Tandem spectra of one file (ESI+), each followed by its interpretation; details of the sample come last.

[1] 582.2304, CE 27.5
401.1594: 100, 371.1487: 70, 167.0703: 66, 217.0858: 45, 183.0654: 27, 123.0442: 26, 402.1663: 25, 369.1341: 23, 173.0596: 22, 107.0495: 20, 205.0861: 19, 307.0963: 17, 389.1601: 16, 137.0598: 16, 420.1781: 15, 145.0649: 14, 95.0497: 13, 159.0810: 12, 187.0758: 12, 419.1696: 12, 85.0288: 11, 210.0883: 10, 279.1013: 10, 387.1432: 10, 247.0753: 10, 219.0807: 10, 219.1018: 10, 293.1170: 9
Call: Tentative formulas, best first: C24H41NO13P+ (100% of fragment height); C29H37NNaO10+ (100% of fragment height). Precursor loses C6H10O5 to 420.1781. By mass alone: 137.0598 C8H9O2+, 123.0442 C7H7O2+, 107.0495 C7H7O+.

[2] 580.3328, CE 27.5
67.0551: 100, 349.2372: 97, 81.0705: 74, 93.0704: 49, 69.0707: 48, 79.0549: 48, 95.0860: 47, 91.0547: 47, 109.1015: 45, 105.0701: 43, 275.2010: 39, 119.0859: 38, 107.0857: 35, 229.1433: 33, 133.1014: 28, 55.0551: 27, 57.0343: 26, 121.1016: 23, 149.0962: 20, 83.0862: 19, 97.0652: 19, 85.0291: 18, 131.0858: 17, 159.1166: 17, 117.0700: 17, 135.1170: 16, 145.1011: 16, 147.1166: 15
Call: By mass alone: 95.0860 C7H11+, 93.0704 C7H9+, 91.0547 C7H7+. Possible markers: 91.0547 (benzyl or tropylium).

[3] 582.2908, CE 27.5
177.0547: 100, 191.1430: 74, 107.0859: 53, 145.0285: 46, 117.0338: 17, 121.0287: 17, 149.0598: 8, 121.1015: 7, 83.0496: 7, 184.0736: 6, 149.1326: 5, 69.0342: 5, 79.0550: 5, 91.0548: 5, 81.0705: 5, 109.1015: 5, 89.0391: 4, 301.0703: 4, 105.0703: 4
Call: Main product ions: 191.1430 C13H19O+, 177.0547 C10H9O3+, 145.0285 C9H5O2+, 107.0859 C8H11+. Likely formula C29H40O11 ([M+NH4]+, ion C29H44NO11+).

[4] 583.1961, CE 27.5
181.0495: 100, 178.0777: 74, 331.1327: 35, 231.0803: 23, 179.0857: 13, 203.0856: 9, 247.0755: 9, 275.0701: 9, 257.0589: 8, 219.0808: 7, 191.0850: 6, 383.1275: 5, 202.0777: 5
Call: Fragments: 331.1327 C22H19O3+, 231.0803 C17H11O+, 181.0495 C9H9O4+, 179.0857 C14H11+. Ion formula probably C34H31O9+.
Structure candidates for C34H30O9 [M+H]+, most likely first: COc1cc(O)c(C(=O)C=Cc2cccc(-c3ccc(C=CC(=O)c4c(O)cc(OC)c(OC)c4O)cc3)c2)c(OC)c1 (0.21); other (0.79)

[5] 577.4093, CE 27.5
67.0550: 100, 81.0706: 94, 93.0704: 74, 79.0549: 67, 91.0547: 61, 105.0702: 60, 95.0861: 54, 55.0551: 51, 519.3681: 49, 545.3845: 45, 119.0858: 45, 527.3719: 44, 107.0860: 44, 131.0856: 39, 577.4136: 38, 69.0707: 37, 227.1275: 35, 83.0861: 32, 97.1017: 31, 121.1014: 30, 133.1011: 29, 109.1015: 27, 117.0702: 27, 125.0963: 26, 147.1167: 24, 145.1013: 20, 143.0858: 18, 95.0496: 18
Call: Likely formula C34H56O7 ([M+H]+, ion C34H57O7+).

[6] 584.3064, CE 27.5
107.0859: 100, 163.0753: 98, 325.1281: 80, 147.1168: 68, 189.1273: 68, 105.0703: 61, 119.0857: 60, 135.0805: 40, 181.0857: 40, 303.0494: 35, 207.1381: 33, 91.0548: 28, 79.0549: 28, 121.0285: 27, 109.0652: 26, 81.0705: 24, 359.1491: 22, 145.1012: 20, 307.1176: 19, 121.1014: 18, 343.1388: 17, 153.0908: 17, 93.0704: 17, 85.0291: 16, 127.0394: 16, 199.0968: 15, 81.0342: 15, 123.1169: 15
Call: Fragment formulas: 325.1281 C16H21O7+, 189.1273 C13H17O+, 163.0753 C10H11O2+, 147.1168 C11H15+, 107.0859 C8H11+, 105.0703 C8H9+. Ion formula probably C29H46NO11+.

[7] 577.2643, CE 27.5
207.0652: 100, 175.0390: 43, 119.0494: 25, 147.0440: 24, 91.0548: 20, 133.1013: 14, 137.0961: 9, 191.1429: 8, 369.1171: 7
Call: Fragment formulas: 207.0652 C11H11O4+, 175.0390 C10H7O3+. Likely formula C30H40O11 ([M+H]+, ion C30H41O11+).

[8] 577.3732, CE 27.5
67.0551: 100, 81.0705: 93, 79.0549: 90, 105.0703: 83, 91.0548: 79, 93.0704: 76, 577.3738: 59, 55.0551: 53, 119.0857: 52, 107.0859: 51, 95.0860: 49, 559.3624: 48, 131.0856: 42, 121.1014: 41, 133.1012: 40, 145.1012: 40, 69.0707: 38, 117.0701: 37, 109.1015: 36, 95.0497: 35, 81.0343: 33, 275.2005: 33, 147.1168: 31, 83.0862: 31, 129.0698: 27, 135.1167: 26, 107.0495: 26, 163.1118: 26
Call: Precursor loses H2O to 559.3624. By mass alone: 105.0703 C8H9+, 93.0704 C7H9+, 91.0548 C7H7+. Possible markers: 91.0548 (benzyl or tropylium).

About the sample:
Species named by the depositors: Carya illinoinensis
Instrument: Q Exactive
Study: Reference metabolome of Carya illinoinensis, several tissues, redundant spectra removed
